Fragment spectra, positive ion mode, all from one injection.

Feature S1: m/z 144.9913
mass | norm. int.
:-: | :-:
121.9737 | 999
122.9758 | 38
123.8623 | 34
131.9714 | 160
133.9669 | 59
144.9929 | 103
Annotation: Likely inorganic or metal-containing ion. (p = 0.80). Retention 561 s.

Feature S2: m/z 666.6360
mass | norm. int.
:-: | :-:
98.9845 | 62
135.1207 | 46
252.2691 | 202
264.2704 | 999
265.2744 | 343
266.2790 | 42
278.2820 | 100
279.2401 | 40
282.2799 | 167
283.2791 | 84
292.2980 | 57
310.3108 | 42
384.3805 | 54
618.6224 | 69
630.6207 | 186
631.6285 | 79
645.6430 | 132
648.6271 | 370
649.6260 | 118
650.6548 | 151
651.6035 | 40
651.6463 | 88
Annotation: Composition C42H84NO4+; not identified further. Retention 530 s.

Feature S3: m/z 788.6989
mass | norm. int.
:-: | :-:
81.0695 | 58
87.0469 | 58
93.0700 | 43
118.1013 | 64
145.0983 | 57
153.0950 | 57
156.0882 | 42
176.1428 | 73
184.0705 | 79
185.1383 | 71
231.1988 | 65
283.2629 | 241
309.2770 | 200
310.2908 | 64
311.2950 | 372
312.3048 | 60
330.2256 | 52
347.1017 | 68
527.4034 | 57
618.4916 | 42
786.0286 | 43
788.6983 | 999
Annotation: No annotation. Retention 555 s.

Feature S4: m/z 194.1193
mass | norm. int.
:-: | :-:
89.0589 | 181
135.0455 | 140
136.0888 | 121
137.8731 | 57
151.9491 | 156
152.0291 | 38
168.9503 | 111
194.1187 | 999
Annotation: Neutral losses: C3H9N to 135.0455. Retention 228 s.

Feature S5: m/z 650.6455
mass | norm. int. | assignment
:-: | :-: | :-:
87.0448 | 64 | C4H7O2+
95.0872 | 43 | 
124.1147 | 63 | 
252.2692 | 57 | C17H34N+
254.2872 | 104 | 
264.2704 | 149 | 
266.2837 | 305 | C18H36N+
267.2888 | 64 | 
283.2653 | 86 | 
284.2955 | 481 | C18H38NO+
285.2985 | 195 | 
302.3076 | 65 | 
309.2787 | 84 | C20H37O2+
311.2791 | 44 | 
366.3781 | 84 | 
632.6332 | 999 | C42H82NO2+
633.6361 | 321 | 
634.6423 | 83 | 
647.4305 | 92 | 
648.4535 | 44 | 
648.6482 | 40 | 
650.6401 | 953 | precursor
Annotation: C42H84NO3+; most likely C42H83NO3 as [M+H]+. No structure assigned. A better scan would help confirm this. (p = 0.78). Retention 527 s.

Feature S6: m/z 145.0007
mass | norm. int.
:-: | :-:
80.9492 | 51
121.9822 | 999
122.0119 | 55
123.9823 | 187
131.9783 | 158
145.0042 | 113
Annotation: Likely inorganic or metal-containing ion. (p = 0.80). Retention 558 s.

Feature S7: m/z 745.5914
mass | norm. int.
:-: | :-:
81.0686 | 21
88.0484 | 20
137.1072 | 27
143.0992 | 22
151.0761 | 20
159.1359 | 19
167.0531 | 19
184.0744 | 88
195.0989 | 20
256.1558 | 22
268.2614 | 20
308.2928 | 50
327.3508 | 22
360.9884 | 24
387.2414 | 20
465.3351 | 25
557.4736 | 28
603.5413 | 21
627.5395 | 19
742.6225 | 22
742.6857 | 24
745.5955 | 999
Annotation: No confident match or formula. Retention 474 s.

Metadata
MS platform: maXis
Run type: blank
Study: AMG 500 09202016
Tags: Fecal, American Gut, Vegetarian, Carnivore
